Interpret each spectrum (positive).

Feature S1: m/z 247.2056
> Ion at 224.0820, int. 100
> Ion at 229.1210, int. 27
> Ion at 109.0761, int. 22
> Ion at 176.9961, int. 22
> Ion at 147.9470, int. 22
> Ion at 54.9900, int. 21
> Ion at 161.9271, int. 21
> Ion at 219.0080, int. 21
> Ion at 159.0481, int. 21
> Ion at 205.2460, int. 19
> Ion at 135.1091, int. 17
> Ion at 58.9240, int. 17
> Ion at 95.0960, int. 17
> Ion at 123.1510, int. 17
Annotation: Formula: undetermined. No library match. Retention time: 3582 s.

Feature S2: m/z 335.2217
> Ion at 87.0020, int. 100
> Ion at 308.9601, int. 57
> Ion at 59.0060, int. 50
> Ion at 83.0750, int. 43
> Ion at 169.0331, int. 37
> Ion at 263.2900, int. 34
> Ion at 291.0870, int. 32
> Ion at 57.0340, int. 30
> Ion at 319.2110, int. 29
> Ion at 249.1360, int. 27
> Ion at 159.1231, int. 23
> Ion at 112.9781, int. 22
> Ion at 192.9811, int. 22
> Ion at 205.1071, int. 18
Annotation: Ion formula probably C20H31O4+. Some main peaks are unassigned, so the spectrum may be mixed. Retention time: 3582 s.

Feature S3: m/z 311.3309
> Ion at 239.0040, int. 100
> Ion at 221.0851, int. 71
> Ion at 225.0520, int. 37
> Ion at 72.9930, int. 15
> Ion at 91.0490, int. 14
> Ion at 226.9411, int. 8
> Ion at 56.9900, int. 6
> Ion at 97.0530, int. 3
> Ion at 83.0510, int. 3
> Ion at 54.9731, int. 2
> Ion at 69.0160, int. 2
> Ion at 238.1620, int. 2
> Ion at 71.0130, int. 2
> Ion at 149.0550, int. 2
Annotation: Reads as siloxane background ion. This scan alone may not settle the call. Confidence 0.93. Retention time: 3582 s.

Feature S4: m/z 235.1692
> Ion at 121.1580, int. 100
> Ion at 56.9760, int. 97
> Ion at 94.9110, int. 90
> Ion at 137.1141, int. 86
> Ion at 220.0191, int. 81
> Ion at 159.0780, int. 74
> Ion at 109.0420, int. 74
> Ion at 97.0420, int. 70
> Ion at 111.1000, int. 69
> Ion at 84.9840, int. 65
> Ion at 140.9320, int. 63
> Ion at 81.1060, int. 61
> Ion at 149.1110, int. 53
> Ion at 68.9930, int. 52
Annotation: Ion formula probably C15H23O2+. Some main peaks are unassigned, so the spectrum may be mixed. Retention time: 3582 s.

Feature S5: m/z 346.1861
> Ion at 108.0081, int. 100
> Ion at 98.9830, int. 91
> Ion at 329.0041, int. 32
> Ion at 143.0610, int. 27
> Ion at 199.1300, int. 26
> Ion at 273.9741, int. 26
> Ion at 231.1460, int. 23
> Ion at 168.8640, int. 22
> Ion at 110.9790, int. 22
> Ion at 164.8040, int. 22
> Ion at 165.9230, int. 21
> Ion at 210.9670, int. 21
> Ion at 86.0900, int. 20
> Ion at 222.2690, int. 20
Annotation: Ion formula probably C16H28NO7+. Some main peaks are unassigned, so the spectrum may be mixed. Retention time: 3582 s.

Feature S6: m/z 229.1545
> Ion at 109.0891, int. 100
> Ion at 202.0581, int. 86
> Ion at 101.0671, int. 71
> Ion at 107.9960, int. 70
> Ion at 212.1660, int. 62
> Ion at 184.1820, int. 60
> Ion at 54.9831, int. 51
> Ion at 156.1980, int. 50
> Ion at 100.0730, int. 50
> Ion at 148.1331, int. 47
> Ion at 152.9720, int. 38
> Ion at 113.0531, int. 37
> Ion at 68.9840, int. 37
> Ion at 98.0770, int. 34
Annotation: Ion formula probably C11H21N2O3+. This scan alone may not settle the call. Some main peaks are unassigned, so the spectrum may be mixed. Retention time: 3582 s.

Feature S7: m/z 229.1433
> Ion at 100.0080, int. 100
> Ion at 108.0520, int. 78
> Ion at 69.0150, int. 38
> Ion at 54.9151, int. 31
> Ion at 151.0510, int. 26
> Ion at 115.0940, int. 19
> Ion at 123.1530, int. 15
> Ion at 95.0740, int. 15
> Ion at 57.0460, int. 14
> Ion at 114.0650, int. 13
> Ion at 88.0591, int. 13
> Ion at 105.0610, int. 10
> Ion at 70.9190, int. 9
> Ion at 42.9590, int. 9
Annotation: Ion formula probably C12H21O4+. This ion alone may not settle the call. Some main peaks are unassigned, so the spectrum may be mixed. Retention time: 3583 s.

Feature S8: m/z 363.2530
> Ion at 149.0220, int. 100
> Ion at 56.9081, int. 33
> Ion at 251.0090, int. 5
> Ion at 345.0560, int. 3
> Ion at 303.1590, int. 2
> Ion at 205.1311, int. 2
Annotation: Tentatively Diheptyl phthalate, CCCCCCCOC(=O)c1ccccc1C(=O)OCCCCCCC or a related isomer (C22H34O4, [M+H]+). Class: Benzene and substituted derivatives. Confidence 0.61. Retention time: 3583 s.
Fragment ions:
  149.0220 C8H5O3+
Candidates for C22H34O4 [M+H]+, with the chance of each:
  Diheptyl phthalate, CCCCCCCOC(=O)c1ccccc1C(=O)OCCCCCCC (0.11)
  Diisoheptyl phthalate, CC(C)CCCCOC(=O)c1ccccc1C(=O)OCCCCC(C)C (0.04)
  something else (0.85)

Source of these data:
Organism or sample type: Homo sapiens
Mass spectrometer: Orbitrap Eclipse
Preparation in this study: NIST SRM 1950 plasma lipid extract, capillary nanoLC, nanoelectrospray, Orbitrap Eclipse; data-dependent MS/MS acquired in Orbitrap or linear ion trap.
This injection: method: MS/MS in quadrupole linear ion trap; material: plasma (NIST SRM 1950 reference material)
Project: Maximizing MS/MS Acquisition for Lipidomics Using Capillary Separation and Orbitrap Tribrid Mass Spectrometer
Keywords: lipidomics, nanoLC, tribrid instrument
MassIVE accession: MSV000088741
